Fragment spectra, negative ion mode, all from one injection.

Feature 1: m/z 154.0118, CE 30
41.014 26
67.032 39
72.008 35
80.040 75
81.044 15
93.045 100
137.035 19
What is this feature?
The ion is C4H5NNaO4-. Another ion of the same compound would help confirm this. Much of the strong signal is not assigned to this ion. The spectrum may be mixed. Elutes at 389 s.

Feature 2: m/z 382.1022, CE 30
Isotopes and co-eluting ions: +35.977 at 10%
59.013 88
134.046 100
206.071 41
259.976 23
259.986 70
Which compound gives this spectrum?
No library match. No confident formula. Neutral losses: C6H8O6 to 206.071. Low-mass fragments fit 59.013 C2H3O2-. Elutes at 390 s.

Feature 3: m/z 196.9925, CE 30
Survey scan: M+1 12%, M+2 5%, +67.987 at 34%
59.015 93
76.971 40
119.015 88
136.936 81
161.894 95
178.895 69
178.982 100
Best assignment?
Likely inorganic or metal-containing ion. Estimated probability 0.80. Elutes at 392 s.

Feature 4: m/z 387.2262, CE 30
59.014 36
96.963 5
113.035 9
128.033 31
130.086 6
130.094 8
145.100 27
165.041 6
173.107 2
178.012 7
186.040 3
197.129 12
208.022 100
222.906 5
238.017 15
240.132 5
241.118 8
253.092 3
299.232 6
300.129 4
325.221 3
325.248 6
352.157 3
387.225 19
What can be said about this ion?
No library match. No confident formula. Low-mass fragments fit 113.035 C4H5N2O2-, 59.014 C2H3O2-. Elutes at 399 s.

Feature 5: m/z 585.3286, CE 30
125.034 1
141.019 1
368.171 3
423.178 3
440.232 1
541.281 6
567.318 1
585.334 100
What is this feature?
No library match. Candidate ion formulas, none certain: C31H45N4O7- (100% of fragment height). Neutral losses: H2O to 567.318. Elutes at 403 s.

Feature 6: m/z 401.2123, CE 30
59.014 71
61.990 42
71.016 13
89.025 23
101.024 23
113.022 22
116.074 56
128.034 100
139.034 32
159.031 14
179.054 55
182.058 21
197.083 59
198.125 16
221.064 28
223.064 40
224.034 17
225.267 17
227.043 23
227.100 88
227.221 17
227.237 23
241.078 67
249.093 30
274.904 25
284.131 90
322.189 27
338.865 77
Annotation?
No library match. No confident formula. Low-mass fragments fit 101.024 C4H5O3-, 89.025 C3H5O3-, 59.014 C2H3O2-. Commonly read as 89.025 (lactate), though other structures fit. The spectrum may be mixed. Elutes at 405 s.

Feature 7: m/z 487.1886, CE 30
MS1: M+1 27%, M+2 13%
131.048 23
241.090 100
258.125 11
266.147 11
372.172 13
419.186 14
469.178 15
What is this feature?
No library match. Candidate ion formulas, none certain: C25H31N2O6S- (100% of fragment height); C28H27N2O6- (100% of fragment height). Neutral losses: H2O to 469.178. Elutes at 413 s.

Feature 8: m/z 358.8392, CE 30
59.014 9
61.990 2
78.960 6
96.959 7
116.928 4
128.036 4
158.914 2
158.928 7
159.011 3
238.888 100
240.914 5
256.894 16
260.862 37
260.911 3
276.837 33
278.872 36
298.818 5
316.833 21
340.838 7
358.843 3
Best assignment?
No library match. No confident formula. Neutral losses: HPO3 to 278.872, H3PO4 to 260.862. Low-mass fragments fit 59.014 C2H3O2-. Elutes at 415 s.

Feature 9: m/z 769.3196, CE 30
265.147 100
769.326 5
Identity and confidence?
Ion formula probably C41H41N10O6-. Estimated probability 0.56. Elutes at 442 s.
Candidates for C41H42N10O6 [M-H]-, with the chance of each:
- CC1CN(c2ccc(C#N)c3ncccc23)C(C)CN1C(=O)Nc1ccc(OCCN2CCN(c3ccc4c(c3)C(=O)N(C3CCC(=O)NC3=O)C4=O)CC2)nc1 15%
- not listed 85%

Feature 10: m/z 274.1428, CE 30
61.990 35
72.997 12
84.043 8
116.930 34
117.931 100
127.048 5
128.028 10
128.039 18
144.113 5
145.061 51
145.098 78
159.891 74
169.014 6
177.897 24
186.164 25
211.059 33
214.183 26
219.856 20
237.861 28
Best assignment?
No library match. No confident formula. The spectrum may be mixed. Elutes at 445 s.

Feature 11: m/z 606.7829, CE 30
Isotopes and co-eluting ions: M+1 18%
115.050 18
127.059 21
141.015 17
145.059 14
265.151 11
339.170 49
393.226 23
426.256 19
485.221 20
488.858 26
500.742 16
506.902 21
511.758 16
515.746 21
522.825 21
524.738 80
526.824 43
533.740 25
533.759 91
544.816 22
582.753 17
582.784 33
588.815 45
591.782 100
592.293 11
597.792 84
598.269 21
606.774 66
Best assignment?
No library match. No confident formula. Elutes at 461 s.

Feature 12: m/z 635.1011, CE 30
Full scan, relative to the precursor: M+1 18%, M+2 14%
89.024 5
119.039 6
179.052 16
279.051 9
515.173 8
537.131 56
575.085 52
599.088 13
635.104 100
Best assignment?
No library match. No confident formula. Neutral losses: C2H4O2 to 575.085. Low-mass fragments fit 89.024 C3H5O3-. Elutes at 472 s.

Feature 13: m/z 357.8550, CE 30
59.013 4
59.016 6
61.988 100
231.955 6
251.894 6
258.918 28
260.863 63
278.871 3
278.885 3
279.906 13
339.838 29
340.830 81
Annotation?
Likely inorganic or metal-containing ion. Estimated probability 0.80. Elutes at 497 s.

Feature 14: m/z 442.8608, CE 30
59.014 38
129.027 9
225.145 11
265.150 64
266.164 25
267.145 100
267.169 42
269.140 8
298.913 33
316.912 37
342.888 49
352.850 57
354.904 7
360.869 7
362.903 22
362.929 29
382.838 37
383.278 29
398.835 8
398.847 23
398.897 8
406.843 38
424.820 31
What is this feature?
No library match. No confident formula. Neutral losses: 2 H2O to 406.843, C2H4O2 to 382.838. Low-mass fragments fit 59.014 C2H3O2-. The spectrum may be mixed. Elutes at 527 s.

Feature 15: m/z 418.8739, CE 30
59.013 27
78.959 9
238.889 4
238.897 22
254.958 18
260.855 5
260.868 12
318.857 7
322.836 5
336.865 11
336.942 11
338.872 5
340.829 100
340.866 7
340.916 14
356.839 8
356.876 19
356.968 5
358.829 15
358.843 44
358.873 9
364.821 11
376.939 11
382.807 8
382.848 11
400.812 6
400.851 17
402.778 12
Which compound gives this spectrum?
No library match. No confident formula. Neutral losses: C6H6 to 340.829. Low-mass fragments fit 59.013 C2H3O2-. The spectrum may be mixed. Elutes at 576 s.

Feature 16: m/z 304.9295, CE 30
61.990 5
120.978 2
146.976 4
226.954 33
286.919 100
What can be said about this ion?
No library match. Candidate ion formulas, none certain: C10H10BrO2S2- (76% of fragment height). Neutral losses: H2O to 286.919. Elutes at 585 s.

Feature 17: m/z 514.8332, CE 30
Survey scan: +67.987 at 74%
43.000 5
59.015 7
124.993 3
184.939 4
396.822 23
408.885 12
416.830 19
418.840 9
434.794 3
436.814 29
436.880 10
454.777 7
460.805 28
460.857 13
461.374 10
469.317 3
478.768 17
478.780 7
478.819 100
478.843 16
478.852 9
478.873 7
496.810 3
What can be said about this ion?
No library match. No confident formula. Neutral losses: 3 H2O to 460.805. Low-mass fragments fit 59.015 C2H3O2-. Elutes at 587 s.

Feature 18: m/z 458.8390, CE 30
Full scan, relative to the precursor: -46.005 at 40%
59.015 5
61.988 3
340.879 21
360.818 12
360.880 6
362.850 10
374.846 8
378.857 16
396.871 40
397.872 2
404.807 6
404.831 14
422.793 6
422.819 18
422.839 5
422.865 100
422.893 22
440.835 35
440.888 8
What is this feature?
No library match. No confident formula. Neutral losses: HCl to 422.865, 2 H2O to 422.819. Low-mass fragments fit 59.015 C2H3O2-. Elutes at 590 s.

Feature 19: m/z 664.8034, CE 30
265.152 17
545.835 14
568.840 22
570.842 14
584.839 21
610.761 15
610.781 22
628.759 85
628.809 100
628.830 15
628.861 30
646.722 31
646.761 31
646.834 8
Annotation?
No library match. No confident formula. The spectrum may be mixed. Elutes at 605 s.

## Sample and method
Instrument: ABI Sciex 6600 TripleTOF
Run type: pooled QC
Method: HILIC, negative mode
This injection: sample source: holobiont; chromatography: HILIC; ACQUITY UPLC BEH Amide (100 x 2.1mm,1.7um); material: Holobiont
Study: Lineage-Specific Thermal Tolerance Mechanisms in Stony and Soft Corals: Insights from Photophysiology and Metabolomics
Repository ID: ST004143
